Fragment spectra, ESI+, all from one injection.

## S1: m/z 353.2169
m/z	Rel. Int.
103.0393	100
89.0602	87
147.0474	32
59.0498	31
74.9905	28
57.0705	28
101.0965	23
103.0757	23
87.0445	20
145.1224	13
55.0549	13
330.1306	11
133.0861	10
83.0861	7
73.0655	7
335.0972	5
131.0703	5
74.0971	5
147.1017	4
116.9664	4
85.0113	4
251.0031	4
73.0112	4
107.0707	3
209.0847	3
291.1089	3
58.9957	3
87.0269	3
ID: [M+H]+ of C16H32O8; best candidate, uncertain: CCCCOCCOCCOCCOCCOCCOCC(=O)O. It comes off at 5.5 min.
Peaks: 55.0549 C4H7+; 57.0705 C4H9+; 59.0498 C3H7O+; 73.0655 C4H9O+; 83.0861 C6H11+; 87.0445 C4H7O2+; 89.0602 C4H9O2+; 101.0965 C6H13O+; 103.0393 C4H7O3+; 103.0757 C5H11O2+; 131.0703 C6H11O3+; 133.0861 C6H13O3+; 145.1224 C8H17O2+; 147.1017 C7H15O3+
Structure candidates for C16H32O8 [M+H]+, most likely first: CCCCOCCOCCOCCOCCOCCOCC(=O)O: 0.51; something else: 0.49

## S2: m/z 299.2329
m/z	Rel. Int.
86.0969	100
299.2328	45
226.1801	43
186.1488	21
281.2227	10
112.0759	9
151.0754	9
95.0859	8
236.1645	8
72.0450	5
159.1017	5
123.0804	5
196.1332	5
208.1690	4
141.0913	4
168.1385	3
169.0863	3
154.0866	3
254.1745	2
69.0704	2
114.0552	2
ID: C16H31N2O3+; most likely C16H30N2O3 as [M+H]+. No structure assigned. It comes off at 5.5 min.
Peaks: 72.0450 C3H6NO+; 86.0969 C5H12N+; 95.0859 C7H11+; 112.0759 C6H10NO+; 123.0804 C8H11O+; 151.0754 C9H11O2+; 159.1017 C8H15O3+; 186.1488 C10H20NO2+; 196.1332 C11H18NO2+; 226.1801 C13H24NO2+ (loss of C3H7NO); 236.1645 C14H22NO2+ (loss of C2H9NO); 281.2227 C16H29N2O2+ (loss of H2O); 299.2328 C16H31N2O3+ precursor

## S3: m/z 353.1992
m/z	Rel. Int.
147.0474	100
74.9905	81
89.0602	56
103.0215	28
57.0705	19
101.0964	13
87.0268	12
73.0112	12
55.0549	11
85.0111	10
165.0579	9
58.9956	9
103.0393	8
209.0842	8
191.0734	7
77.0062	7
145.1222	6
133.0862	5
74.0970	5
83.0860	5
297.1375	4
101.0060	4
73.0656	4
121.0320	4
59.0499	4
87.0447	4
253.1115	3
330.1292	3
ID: Tentative composition C16H33O6S+. It comes off at 5.6 min.
Peaks: 55.0549 C4H7+; 57.0705 C4H9+; 58.9956 C2H3S+; 73.0112 C3H5S+; 73.0656 C4H9O+; 74.9905 C2H3OS+; 77.0062 C2H5OS+; 83.0860 C6H11+; 85.0111 C4H5S+; 87.0268 C4H7S+; 89.0602 C4H9O2+; 101.0060 C4H5OS+; 101.0964 C6H13O+; 103.0215 C4H7OS+; 103.0393 C4H7O3+; 121.0320 C4H9O2S+; 133.0862 C6H13O3+; 145.1222 C8H17O2+; 147.0474 C6H11O2S+; 165.0579 C6H13O3S+; 191.0734 C8H15O3S+; 209.0842 C8H17O4S+; 297.1375 C12H25O6S+ (loss of C4H8)

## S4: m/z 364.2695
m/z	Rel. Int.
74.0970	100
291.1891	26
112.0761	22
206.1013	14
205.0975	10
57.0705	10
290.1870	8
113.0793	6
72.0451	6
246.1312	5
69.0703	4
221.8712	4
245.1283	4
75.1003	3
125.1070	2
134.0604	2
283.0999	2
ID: Tentative composition C18H38NO6+. Another ion of the same compound would help confirm this. It comes off at 5.6 min.
Peaks: 57.0705 C4H9+; 72.0451 C3H6NO+; 74.0970 C4H12N+; 112.0761 C6H10NO+

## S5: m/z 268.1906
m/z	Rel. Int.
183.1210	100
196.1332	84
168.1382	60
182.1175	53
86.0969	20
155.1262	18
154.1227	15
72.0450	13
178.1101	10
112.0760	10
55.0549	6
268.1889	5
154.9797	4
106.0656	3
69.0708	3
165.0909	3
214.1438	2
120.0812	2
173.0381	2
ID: Composition C15H26NO3+; not identified further. It comes off at 5.6 min.
Peaks: 55.0549 C4H7+; 72.0450 C3H6NO+; 86.0969 C5H12N+; 112.0760 C6H10NO+; 154.1227 C9H16NO+; 168.1382 C10H18NO+; 182.1175 C10H16NO2+ (loss of C5H10O); 196.1332 C11H18NO2+ (loss of C4H8O); 268.1889 C15H26NO3+ precursor

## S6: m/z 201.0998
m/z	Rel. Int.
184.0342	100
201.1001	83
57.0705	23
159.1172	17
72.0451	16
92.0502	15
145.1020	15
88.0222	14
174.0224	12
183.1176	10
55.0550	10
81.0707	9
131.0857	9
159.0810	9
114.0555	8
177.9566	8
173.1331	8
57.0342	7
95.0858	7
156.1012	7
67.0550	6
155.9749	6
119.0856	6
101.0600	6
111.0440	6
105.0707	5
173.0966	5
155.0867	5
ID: Composition C10H14N2NaO+; not identified further. Another ion of the same compound would help confirm this. It comes off at 5.6 min.

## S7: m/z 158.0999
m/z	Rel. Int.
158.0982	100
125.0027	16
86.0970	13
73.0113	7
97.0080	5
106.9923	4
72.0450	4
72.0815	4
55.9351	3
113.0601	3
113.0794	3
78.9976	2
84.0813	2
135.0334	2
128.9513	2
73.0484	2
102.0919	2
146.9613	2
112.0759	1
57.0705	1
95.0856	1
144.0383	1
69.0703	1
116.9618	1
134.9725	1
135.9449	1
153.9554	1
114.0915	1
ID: Losses from the precursor: CH3NO to 113.0794. By mass alone: 95.0856 C7H11+, 86.0970 C5H12N+, 84.0813 C5H10N+, 72.0815 C4H10N+, 69.0703 C5H9+. Often a marker: 86.0970 (leucine or isoleucine immonium); isomers are possible. It comes off at 5.7 min.

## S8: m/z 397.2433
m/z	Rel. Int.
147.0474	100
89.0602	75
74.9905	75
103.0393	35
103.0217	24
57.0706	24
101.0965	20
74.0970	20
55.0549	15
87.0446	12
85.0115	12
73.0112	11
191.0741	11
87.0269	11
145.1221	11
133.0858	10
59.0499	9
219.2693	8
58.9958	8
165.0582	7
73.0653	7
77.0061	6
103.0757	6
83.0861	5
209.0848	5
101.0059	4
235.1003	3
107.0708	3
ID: Tentative composition C18H37O9+. Some main peaks are unassigned, so the spectrum may be mixed. It comes off at 5.7 min.

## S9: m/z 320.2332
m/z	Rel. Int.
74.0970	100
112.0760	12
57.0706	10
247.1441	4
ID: Tentative composition C18H30N3O2+. It comes off at 5.7 min.
Peaks: 57.0706 C4H9+; 74.0970 C4H12N+; 112.0760 C6H10NO+; 247.1441 C14H19N2O2+ (loss of C4H11N)

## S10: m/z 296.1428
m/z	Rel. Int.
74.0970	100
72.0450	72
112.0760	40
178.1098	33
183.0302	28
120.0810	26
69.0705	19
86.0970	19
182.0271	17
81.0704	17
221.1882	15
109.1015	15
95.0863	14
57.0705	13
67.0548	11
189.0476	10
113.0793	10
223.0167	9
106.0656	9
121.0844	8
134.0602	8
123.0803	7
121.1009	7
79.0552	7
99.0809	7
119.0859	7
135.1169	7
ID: By mass alone: 135.1169 C10H15+, 120.0810 C8H10N+, 119.0859 C9H11+, 112.0760 C6H10NO+, 109.1015 C8H13+, 106.0656 C7H8N+, 99.0809 C6H11O+, 95.0863 C7H11+, 86.0970 C5H12N+, 81.0704 C6H9+, 74.0970 C4H12N+, 72.0450 C3H6NO+, 69.0705 C5H9+, 67.0548 C5H7+. Often a marker: 120.0810 (phenylalanine immonium), 86.0970 (leucine or isoleucine immonium); isomers are possible. Candidate ion formulas, none certain: C14H22N3O2S+ 0.43. It comes off at 5.7 min.

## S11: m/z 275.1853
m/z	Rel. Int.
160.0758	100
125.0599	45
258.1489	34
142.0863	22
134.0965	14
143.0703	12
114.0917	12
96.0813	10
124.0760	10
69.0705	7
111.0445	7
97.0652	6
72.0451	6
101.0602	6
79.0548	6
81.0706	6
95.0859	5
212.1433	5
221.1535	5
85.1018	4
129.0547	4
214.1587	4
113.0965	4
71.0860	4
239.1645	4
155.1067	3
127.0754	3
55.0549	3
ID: Tentative composition C14H27O5+. Another ion of the same compound would help confirm this. Some main peaks are unassigned, so the spectrum may be mixed. It comes off at 5.7 min.

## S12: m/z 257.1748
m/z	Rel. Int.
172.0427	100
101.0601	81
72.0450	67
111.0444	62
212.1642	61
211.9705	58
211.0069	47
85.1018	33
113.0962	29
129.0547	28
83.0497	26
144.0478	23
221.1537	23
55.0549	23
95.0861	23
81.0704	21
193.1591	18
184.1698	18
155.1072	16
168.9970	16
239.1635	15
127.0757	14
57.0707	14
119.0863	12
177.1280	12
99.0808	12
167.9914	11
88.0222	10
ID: Tentative composition C14H25O4+. It comes off at 5.7 min.
Peaks: 55.0549 C4H7+; 57.0707 C4H9+; 81.0704 C6H9+; 83.0497 C5H7O+; 85.1018 C6H13+; 95.0861 C7H11+; 99.0808 C6H11O+; 101.0601 C5H9O2+; 111.0444 C6H7O2+; 113.0962 C7H13O+; 119.0863 C9H11+; 127.0757 C7H11O2+; 129.0547 C6H9O3+; 155.1072 C9H15O2+; 177.1280 C12H17O+ (loss of C2H8O3); 193.1591 C13H21O+ (loss of CH2O2 + H2O); 221.1537 C14H21O2+ (loss of 2 H2O)

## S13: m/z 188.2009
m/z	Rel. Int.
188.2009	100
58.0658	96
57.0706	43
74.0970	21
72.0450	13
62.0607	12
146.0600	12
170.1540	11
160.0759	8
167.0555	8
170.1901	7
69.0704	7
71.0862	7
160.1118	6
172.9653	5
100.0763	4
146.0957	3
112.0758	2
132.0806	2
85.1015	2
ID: C11H26NO+; most likely C11H25NO as [M+H]+. No structure assigned. It comes off at 5.7 min.
Peaks: 57.0706 C4H9+; 58.0658 C3H8N+; 62.0607 C2H8NO+; 69.0704 C5H9+; 71.0862 C5H11+; 74.0970 C4H12N+; 170.1901 C11H24N+ (loss of H2O); 188.2009 C11H26NO+ precursor

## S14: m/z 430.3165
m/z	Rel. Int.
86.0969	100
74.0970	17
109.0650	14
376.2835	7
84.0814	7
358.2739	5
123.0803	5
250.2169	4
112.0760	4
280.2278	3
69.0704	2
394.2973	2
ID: C23H44NO6+; most likely C23H43NO6 as [M+H]+. No structure assigned. It comes off at 5.8 min.
Peaks: 74.0970 C4H12N+; 84.0814 C5H10N+; 86.0969 C5H12N+; 109.0650 C7H9O+; 112.0760 C6H10NO+; 123.0803 C8H11O+; 250.2169 C16H28NO+

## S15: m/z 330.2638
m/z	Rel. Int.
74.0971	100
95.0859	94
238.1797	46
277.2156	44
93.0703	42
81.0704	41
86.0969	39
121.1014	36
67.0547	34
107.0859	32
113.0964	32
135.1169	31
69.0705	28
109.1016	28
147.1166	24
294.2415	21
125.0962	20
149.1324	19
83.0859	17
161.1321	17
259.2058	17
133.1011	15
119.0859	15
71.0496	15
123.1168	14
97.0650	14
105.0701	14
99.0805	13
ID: Tentative composition C18H36NO4+. It comes off at 5.8 min.
Peaks: 67.0547 C5H7+; 69.0705 C5H9+; 71.0496 C4H7O+; 81.0704 C6H9+; 83.0859 C6H11+; 93.0703 C7H9+; 95.0859 C7H11+; 97.0650 C6H9O+; 99.0805 C6H11O+; 105.0701 C8H9+; 107.0859 C8H11+; 109.1016 C8H13+; 113.0964 C7H13O+; 119.0859 C9H11+; 121.1014 C9H13+; 123.1168 C9H15+; 125.0962 C8H13O+; 133.1011 C10H13+; 135.1169 C10H15+; 147.1166 C11H15+; 149.1324 C11H17+; 161.1321 C12H17+; 259.2058 C18H27O+ (loss of H9NO3)

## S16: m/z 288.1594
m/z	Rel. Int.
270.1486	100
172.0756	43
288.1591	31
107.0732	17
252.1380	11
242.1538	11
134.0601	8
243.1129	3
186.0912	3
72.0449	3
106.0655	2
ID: C17H22NO3+; most likely C17H21NO3 as [M+H]+. No structure assigned. It comes off at 5.8 min.

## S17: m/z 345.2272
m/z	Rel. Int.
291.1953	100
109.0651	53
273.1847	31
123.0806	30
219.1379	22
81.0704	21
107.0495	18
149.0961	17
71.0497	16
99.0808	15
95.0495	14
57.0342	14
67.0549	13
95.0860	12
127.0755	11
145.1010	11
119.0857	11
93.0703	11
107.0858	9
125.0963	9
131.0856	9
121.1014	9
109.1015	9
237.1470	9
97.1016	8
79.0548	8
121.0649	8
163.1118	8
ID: C18H33O6+; most likely C18H32O6 as [M+H]+. No structure assigned. It comes off at 5.8 min.
Peaks: 57.0342 C3H5O+; 67.0549 C5H7+; 71.0497 C4H7O+; 79.0548 C6H7+; 81.0704 C6H9+; 93.0703 C7H9+; 95.0495 C6H7O+; 95.0860 C7H11+; 97.1016 C7H13+; 99.0808 C6H11O+; 107.0495 C7H7O+; 107.0858 C8H11+; 109.0651 C7H9O+; 109.1015 C8H13+; 119.0857 C9H11+; 121.0649 C8H9O+; 121.1014 C9H13+; 123.0806 C8H11O+; 125.0963 C8H13O+; 127.0755 C7H11O2+; 131.0856 C10H11+; 145.1010 C11H13+; 149.0961 C10H13O+; 163.1118 C11H15O+; 273.1847 C18H25O2+ (loss of H8O4)
Structure candidates for C18H32O6 [M+H]+, most likely first: delta14-9-PhytoF, CCC(O)C=CC(O)C1CC(O)C(CCCCCCCC(=O)O)O1: 0.08; FA 18:2+4O, CCC(O)C1CC(O)C(C=CC(O)CCCCCCCC(=O)O)O1: 0.05; delta14-10-PhytoF, CCC(O)C=CC1OC(C(O)CCCCCCCC(=O)O)CC1O: 0.04; something else: 0.83

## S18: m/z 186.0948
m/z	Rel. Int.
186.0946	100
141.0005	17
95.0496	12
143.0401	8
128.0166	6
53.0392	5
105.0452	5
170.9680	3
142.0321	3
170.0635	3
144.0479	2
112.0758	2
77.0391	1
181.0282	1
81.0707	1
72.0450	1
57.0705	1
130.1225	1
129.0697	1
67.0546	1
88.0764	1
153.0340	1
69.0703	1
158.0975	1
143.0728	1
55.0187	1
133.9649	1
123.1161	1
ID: Tentative composition C9H16NOS+. It comes off at 5.8 min.
Peaks: 53.0392 C4H5+; 57.0705 C4H9+; 72.0450 C3H6NO+; 77.0391 C6H5+; 81.0707 C6H9+; 95.0496 C6H7O+ (loss of C3H9NS); 112.0758 C6H10NO+ (loss of C3H6S); 128.0166 C5H6NOS+ (loss of C4H10); 142.0321 C6H8NOS+ (loss of C3H8); 144.0479 C6H10NOS+ (loss of C3H6); 170.0635 C8H12NOS+ (loss of CH4); 186.0946 C9H16NOS+ precursor

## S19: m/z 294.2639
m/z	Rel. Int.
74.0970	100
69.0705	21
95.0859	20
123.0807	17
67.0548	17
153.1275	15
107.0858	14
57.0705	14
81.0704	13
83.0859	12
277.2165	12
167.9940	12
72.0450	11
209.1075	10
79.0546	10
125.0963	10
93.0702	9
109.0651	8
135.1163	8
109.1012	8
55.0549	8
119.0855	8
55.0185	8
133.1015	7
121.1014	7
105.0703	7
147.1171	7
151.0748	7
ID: Tentative composition C15H36NO4+. This spectrum alone may not be enough to confirm it. It comes off at 5.8 min.
Peaks: 55.0185 C3H3O+; 55.0549 C4H7+; 57.0705 C4H9+; 67.0548 C5H7+; 69.0705 C5H9+; 79.0546 C6H7+; 81.0704 C6H9+; 83.0859 C6H11+; 93.0702 C7H9+; 95.0859 C7H11+; 105.0703 C8H9+; 107.0858 C8H11+; 109.0651 C7H9O+; 109.1012 C8H13+; 119.0855 C9H11+; 121.1014 C9H13+; 123.0807 C8H11O+; 125.0963 C8H13O+; 133.1015 C10H13+; 135.1163 C10H15+; 147.1171 C11H15+; 153.1275 C10H17O+

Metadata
Instrument: Q Exactive HF
Preparation in this study: Culture supernatant extracted by solid phase extraction (PPL); untargeted LC-MS/MS on Q Exactive HF.
Extract: solid phase extraction (PPL)
Material: culture supernatant
Study: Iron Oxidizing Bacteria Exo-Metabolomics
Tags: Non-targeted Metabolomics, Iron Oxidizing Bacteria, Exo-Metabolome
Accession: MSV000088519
